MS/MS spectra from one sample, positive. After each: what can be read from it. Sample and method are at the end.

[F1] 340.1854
55.0548 1 C4H7+
70.0656 14 C4H8N+
72.0812 9 C4H10N+
74.0604 1 C3H8NO+
84.0446 2 C4H6NO+
84.0810 14 C5H10N+
86.0967 20 C5H12N+
98.0966 3 C6H12N+
101.0599 2 C5H9O2+
110.0716 6 C5H8N3+
111.0443 2 C6H7O2+
116.0709 5 C5H10NO2+
120.0811 7 C8H10N+
128.0322 10 C3H7NNaO3+
129.1026 7 C6H13N2O+
130.0868 2 C6H12NO2+
132.1024 2 C6H14NO2+
136.0762 8 C8H10NO+
154.0844 3 C6H13NNaO2+ loss of C8H14N2O3
164.0709 14 C9H10NO2+ loss of C5H17N2NaO3
180.0660 9 C9H10NO3+ loss of C5H17N2NaO2
182.0818 11 C9H12NO3+ loss of C5H15N2NaO2
197.0906 2 C7H14N2NaO3+ loss of C7H13NO2
198.0768 6 C9H12NO4+ loss of C5H15N2NaO
211.1062 4 C8H16N2NaO3+ loss of C6H11NO2
223.1081 8 C11H15N2O3+ loss of C3H12NNaO2
227.1006 30 C8H16N2NaO4+ loss of C6H11NO
228.1039 2
241.1163 22 C9H18N2NaO4+ loss of C5H9NO
242.1192 2
277.1551 7
295.1656 4
305.1498 2
310.1742 4 C13H25N3NaO4+ loss of CH2O
323.1605 4
340.1848 100 C14H27N3NaO5+ (precursor)
ID: Ion formula probably C14H27N3NaO5+.

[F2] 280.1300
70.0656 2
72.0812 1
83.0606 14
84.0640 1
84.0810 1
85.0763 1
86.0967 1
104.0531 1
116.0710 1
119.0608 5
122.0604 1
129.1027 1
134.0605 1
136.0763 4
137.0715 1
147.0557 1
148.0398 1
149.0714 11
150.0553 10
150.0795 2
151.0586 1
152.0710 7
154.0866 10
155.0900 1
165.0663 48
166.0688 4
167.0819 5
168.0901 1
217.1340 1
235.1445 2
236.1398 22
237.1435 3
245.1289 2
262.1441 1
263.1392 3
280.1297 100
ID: Mass differences fit CO2 to 236.1398. By mass alone: 167.0819 C8H11N2O2+, 154.0866 C8H12NO2+, 152.0710 C8H10NO2+, 136.0763 C8H10NO+, 119.0608 C7H7N2+, 83.0606 C4H7N2+. Formula candidates: C13H18N3O4+ (score 0.41, explains 81%).

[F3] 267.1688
60.0449 1 C2H6NO+
70.0655 3 C4H8N+ loss of C8H16NNaO3
72.0812 8 C4H10N+ loss of C8H14NNaO3
73.0845 2
74.0604 2 C3H8NO+ loss of C9H16NNaO2
84.0810 7 C5H10N+ loss of C7H14NNaO3
86.0966 7 C5H12N+ loss of C7H12NNaO3
120.0812 10 C8H10N+ loss of C4H14NNaO3
122.0716 5
124.0761 3 C7H10NO+ loss of C5H14NNaO2
129.1026 2 C6H13N2O+ loss of C6H11NaO2
130.0868 2 C6H12NO2+ loss of C6H12NNaO
134.0969 18 C9H12N+ loss of C3H12NNaO3
150.0917 2 C9H12NO+ loss of C3H12NNaO2
154.0842 25 C6H13NNaO2+ loss of C6H11NO
155.0875 1
161.1076 12 C10H13N2+ loss of C2H11NaO3
166.0867 1 C9H12NO2+ loss of C3H12NNaO
168.0998 1 C7H15NNaO2+ loss of C5H9NO
178.0868 23
180.1024 7 C10H14NO2+ loss of C2H10NNaO
197.1292 3 C10H17N2O2+ loss of C2H7NaO
204.1388 1
205.0978 28
207.1134 2
209.1290 2
221.1287 2
222.1129 2
223.1080 4
225.1230 2
227.1393 1
233.1541 2
249.1103 6
250.1076 1
252.0870 1
267.1686 100 C12H24N2NaO3+ (precursor)
ID: Ion C12H24N2NaO3+, likely [M+Na]+ of C12H24N2O3; structure open.
Candidates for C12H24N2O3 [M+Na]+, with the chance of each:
  Leucylleucine, CC(C)CC(N)C(=O)NC(CC(C)C)C(=O)O 0.09
  H-Ile-Leu-OH, CCC(C)C(N)C(=O)NC(CC(C)C)C(=O)O 0.06
  Isoleucylisoleucine, CCC(C)C(N)C(=O)NC(C(=O)O)C(C)CC 0.05
  not listed 0.80

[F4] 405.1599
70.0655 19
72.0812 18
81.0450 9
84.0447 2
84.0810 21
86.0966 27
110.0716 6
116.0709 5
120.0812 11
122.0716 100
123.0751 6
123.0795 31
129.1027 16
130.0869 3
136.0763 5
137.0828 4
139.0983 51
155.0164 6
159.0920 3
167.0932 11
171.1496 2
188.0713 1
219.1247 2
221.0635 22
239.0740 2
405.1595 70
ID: Formula candidates: C19H25N4O4S+ (score 0.77, explains 97%). The first would be C19H24N4O4S as [M+H]+. If C19H25N4O4S+: peaks explained: 221.0635 C12H13O2S+, 167.0932 C7H11N4O+, 155.0164 C7H7O2S+, 139.0983 C6H11N4+, 136.0763 C8H10NO+, 129.1027 C6H13N2O+, 122.0716 C6H8N3+, 120.0812 C8H10N+, 116.0709 C5H10NO2+, 110.0716 C5H8N3+, 86.0966 C5H12N+, 84.0810 C5H10N+, 81.0450 C4H5N2+, 72.0812 C4H10N+, 70.0655 C4H8N+.

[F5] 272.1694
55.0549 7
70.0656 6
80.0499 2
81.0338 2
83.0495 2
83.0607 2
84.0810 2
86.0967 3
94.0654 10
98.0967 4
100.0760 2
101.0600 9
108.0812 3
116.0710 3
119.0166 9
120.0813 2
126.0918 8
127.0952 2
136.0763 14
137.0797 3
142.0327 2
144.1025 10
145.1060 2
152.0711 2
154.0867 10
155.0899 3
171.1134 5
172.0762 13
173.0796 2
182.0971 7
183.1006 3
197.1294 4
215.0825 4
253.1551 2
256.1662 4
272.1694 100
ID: Ion formula probably C13H23N2O4+. What was isolated is the M+1 isotope of that ion.

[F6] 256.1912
60.0449 2 C2H6NO+ loss of C12H20O2
69.0703 2 C5H9+ loss of C9H17NO3
70.0655 5 C4H8N+ loss of C10H18O3
72.0811 2 C4H10N+ loss of C10H16O3
84.0446 5 C4H6NO+ loss of C10H20O2
84.0810 11 C5H10N+ loss of C9H16O3
86.0966 22 C5H12N+ loss of C9H14O3
110.0716 2
116.0709 2 C5H10NO2+ loss of C9H16O
126.0554 2 C6H8NO2+ loss of C8H18O
129.0662 2
129.1027 5
130.0867 4 C6H12NO2+ loss of C8H14O
144.1024 3 C7H14NO2+ loss of C7H12O
146.1180 3 C7H16NO2+ loss of C7H10O
163.1233 4
165.0912 2
177.0551 5
177.0915 1
193.0869 1
195.0660 7
195.1136 2
197.1291 6
205.0502 8
210.1129 2
220.1701 4 C14H22NO+ loss of 2 H2O
221.0812 2
221.1035 1
223.0602 4
237.0873 2
238.0903 2
238.1079 2
238.1805 14 C14H24NO2+ loss of H2O
239.0919 1
249.0983 2
256.1911 100 C14H26NO3+ (precursor)
ID: Ion formula probably C14H26NO3+. The call may need more than this one scan.

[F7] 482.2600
70.0655 38 C4H8N+
72.0811 54 C4H10N+
84.0446 34 C4H6NO+
84.0810 88 C5H10N+
86.0967 100 C5H12N+
129.1026 49 C6H13N2O+
136.0761 45 C8H10NO+
411.2220 48 C17H32N4NaO6+ loss of C3H5NO
482.2594 93 C20H37N5NaO7+ (precursor)
ID: Ion C20H37N5NaO7+, likely [M+Na]+ of C20H37N5O7; structure open. This ion alone may not settle the call.

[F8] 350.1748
60.0449 8 C2H6NO+
70.0655 34 C4H8N+
72.0812 24 C4H10N+
84.0446 7 C4H6NO+
84.0810 23 C5H10N+
86.0966 55 C5H12N+
87.0554 9 C3H7N2O+
110.0715 12 C5H8N3+
116.0710 7 C5H10NO2+
118.0864 6 C5H12NO2+
120.0811 13 C8H10N+
128.1075 8 C7H14NO+
129.1025 17 C6H13N2O+
136.0762 11 C8H10NO+
138.0530 43
143.1183 19 C7H15N2O+
150.0588 14 C5H12NO2S+
173.1289 100 C8H17N2O2+ loss of C6H11NO3S
174.1323 8
201.1239 19 C9H17N2O3+ loss of C5H11NO2S
253.1527 41
254.1565 6
ID: Ion C14H28N3O5S+, likely [M+H]+ of C14H27N3O5S; structure open. Likely class: Carboxylic acids and derivatives.
Candidates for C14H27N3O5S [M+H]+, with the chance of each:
  Ser-Ile-Met, CCC(C)C(NC(=O)C(N)CO)C(=O)NC(CCSC)C(=O)O 0.30
  Ser-Leu-Met, CSCCC(NC(=O)C(CC(C)C)NC(=O)C(N)CO)C(=O)O 0.16
  not listed 0.54

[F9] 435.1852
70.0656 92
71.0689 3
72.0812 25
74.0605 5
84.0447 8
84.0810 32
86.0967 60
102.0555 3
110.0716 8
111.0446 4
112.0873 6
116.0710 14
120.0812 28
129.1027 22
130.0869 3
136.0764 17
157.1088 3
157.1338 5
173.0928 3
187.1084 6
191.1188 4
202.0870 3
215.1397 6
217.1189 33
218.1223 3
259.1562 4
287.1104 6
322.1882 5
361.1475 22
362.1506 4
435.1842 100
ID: By mass alone: 136.0764 C8H10NO+, 129.1027 C6H13N2O+, 120.0812 C8H10N+, 116.0710 C5H10NO2+, 112.0873 C5H10N3+, 110.0716 C5H8N3+, 86.0967 C5H12N+, 84.0810 C5H10N+, 84.0447 C4H6NO+, 72.0812 C4H10N+, 70.0656 C4H8N+. Often a marker: 136.0764 (tyrosine immonium), 120.0812 (phenylalanine immonium), 86.0967 (leucine or isoleucine immonium); isomers are possible.

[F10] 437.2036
70.0656 15 C4H8N+
72.0812 13 C4H10N+
84.0447 2
84.0810 8 C5H10N+
86.0966 16 C5H12N+
102.0552 2
110.0716 4 C5H8N3+
116.0710 42 C5H10NO2+
117.0742 2
120.0812 3
122.0604 2
129.1026 5 C6H13N2O+
130.0868 1
136.0762 14 C8H10NO+
157.1339 3
161.0714 1
195.0772 59 C9H11N2O3+
196.0806 6
223.0717 100 C10H11N2O4+
224.0754 11
232.1447 2
253.1187 4 C12H17N2O4+ loss of C8H12N2O3
260.1397 1
294.1453 13 C14H20N3O4+ loss of C6H9NO3
295.1486 2
312.2174 2
322.1403 16 C15H20N3O5+ loss of C5H9NO2
323.1438 3
ID: Ion formula probably C20H29N4O7+.

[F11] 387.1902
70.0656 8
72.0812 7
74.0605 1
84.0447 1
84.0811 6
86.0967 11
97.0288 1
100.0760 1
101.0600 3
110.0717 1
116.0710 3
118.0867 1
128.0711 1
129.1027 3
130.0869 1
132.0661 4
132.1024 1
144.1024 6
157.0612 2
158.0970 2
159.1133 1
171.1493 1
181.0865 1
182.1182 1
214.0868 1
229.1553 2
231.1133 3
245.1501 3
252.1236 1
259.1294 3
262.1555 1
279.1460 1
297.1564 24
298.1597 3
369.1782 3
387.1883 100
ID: By mass alone: 158.0970 C11H12N+, 157.0612 C6H9N2O3+, 144.1024 C7H14NO2+, 132.0661 C5H10NO3+, 129.1027 C6H13N2O+, 118.0867 C5H12NO2+, 116.0710 C5H10NO2+, 110.0717 C5H8N3+, 101.0600 C5H9O2+, 86.0967 C5H12N+, 84.0811 C5H10N+, 84.0447 C4H6NO+, 72.0812 C4H10N+, 70.0656 C4H8N+. Often a marker: 86.0967 (leucine or isoleucine immonium), 84.0811 (lysine or pipecolate immonium), 70.0656 (proline immonium); isomers are possible. Formula candidates: C19H28N2NaO5+ (score 0.10, explains 89%).

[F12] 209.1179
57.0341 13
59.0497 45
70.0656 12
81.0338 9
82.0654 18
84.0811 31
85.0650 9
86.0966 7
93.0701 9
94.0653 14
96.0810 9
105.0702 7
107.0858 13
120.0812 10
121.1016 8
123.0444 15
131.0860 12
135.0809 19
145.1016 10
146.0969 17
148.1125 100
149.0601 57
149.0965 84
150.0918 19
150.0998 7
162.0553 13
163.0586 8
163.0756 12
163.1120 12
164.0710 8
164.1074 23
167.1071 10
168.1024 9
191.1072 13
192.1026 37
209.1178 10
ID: Mass differences fit H2O to 191.1072, CH2O2 to 163.1120, C2H6O to 163.0756, C2H4O2 to 149.0965. By mass alone: 168.1024 C9H14NO2+, 164.1074 C10H14NO+, 163.1120 C11H15O+, 150.0918 C9H12NO+, 149.0965 C10H13O+, 148.1125 C10H14N+, 146.0969 C10H12N+, 145.1016 C11H13+, 135.0809 C9H11O+, 131.0860 C10H11+, 123.0444 C7H7O2+, 121.1016 C9H13+, 107.0858 C8H11+, 105.0702 C8H9+, 93.0701 C7H9+, 86.0966 C5H12N+, 85.0650 C5H9O+, 84.0811 C5H10N+, 81.0338 C5H5O+, 70.0656 C4H8N+, 59.0497 C3H7O+, 57.0341 C3H5O+. Often a marker: 84.0811 (lysine or pipecolate immonium); isomers are possible.

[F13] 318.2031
60.0449 10 C2H6NO+
70.0655 3
72.0812 22 C4H10N+
84.0810 3
86.0966 35 C5H12N+
87.0555 15 C3H7N2O+
87.1000 2
114.0917 7 C6H12NO+
116.0709 2
118.0866 4
120.0812 3
128.1074 4 C7H14NO+ loss of C7H14N2O4
129.1027 1
132.1024 5 C6H14NO2+ loss of C8H14N2O3
136.0763 1
143.1184 5 C7H15N2O+ loss of C7H13NO4
150.0589 2
159.1131 96 C7H15N2O2+ loss of C7H13NO3
160.1164 8
173.1290 100 C8H17N2O2+ loss of C6H11NO3
174.1323 10
187.1083 22 C8H15N2O3+ loss of C6H13NO2
188.0713 1
188.1118 2
201.1241 20 C9H17N2O3+ loss of C5H11NO2
202.1276 2
231.1707 3
259.1195 2
277.1301 10
302.1254 5
ID: Tentatively Ser-Val-Leu, CC(C)CC(NC(=O)C(NC(=O)C(N)CO)C(C)C)C(=O)O or a related isomer (C14H27N3O5, [M+H]+).
Candidates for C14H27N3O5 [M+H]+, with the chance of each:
  Ser-Val-Ile, CCC(C)C(NC(=O)C(NC(=O)C(N)CO)C(C)C)C(=O)O 0.20
  Ser-Val-Leu, CC(C)CC(NC(=O)C(NC(=O)C(N)CO)C(C)C)C(=O)O 0.15
  Ser-Leu-Val, CC(C)CC(NC(=O)C(N)CO)C(=O)NC(C(=O)O)C(C)C 0.07
  not listed 0.58

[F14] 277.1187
61.0112 2
70.0656 28 C4H8N+
72.0812 10 C4H10N+
84.0446 22 C4H6NO+ loss of C10H11NO3
84.0810 6 C5H10N+ loss of C9H7NO4
86.0967 10 C5H12N+ loss of C9H5NO4
118.0688 49
119.0723 2
120.0812 100 C8H10N+ loss of C6H7NO4
121.0845 9
129.1026 5 C6H13N2O+ loss of C8H4O3
136.0762 2
148.1124 2
160.0759 26 C10H10NO+ loss of C4H7NO3
161.0792 2
163.1232 1
179.1071 2
186.0919 11 C12H12NO+ loss of C2H5NO3
187.0872 2
188.0711 2
198.1326 2
203.1189 1
207.1022 4 C12H15O3+ loss of C2H2N2O
214.1079 2
216.1600 2
225.1124 3
231.1132 47 C13H15N2O2+ loss of CH2O2
232.1169 8
232.1699 2
233.0923 5 C12H13N2O3+ loss of C2H4O
243.1230 2
259.1081 32 C14H15N2O3+ loss of H2O
259.1445 1
260.0917 2
260.1119 5
277.1178 11 C14H17N2O4+ (precursor)
ID: Tentatively 3-(5-benzyl-3,6-dioxopiperazin-2-yl)propanoic acid, O=C(O)CCC1NC(=O)C(Cc2ccccc2)NC1=O or a related isomer (C14H16N2O4, [M+H]+).
Candidates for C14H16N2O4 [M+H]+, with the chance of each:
  3-(5-benzyl-3,6-dioxopiperazin-2-yl)propanoic acid, O=C(O)CCC1NC(=O)C(Cc2ccccc2)NC1=O 0.65
  not listed 0.35

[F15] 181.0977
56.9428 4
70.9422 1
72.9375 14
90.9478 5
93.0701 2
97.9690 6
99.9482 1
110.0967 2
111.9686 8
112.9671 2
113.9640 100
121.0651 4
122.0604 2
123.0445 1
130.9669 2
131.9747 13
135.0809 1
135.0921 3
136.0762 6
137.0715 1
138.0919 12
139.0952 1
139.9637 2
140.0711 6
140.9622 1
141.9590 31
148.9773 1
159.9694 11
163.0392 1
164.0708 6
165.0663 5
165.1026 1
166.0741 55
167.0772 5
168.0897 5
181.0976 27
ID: Ion formula probably C9H13N2O2+. The call may need more than this one scan. Some main peaks are unassigned, so the spectrum may be mixed.

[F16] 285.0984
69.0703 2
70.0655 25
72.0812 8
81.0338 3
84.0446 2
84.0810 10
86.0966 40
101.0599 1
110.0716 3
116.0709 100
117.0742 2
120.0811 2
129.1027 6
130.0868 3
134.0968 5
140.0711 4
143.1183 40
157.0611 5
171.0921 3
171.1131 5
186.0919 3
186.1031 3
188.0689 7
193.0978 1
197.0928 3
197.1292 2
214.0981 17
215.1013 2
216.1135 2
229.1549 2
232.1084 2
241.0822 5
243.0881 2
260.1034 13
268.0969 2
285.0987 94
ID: By mass alone: 143.1183 C7H15N2O+, 129.1027 C6H13N2O+, 116.0709 C5H10NO2+, 86.0966 C5H12N+, 84.0810 C5H10N+, 72.0812 C4H10N+, 70.0655 C4H8N+. Often a marker: 86.0966 (leucine or isoleucine immonium), 70.0655 (proline immonium); isomers are possible.
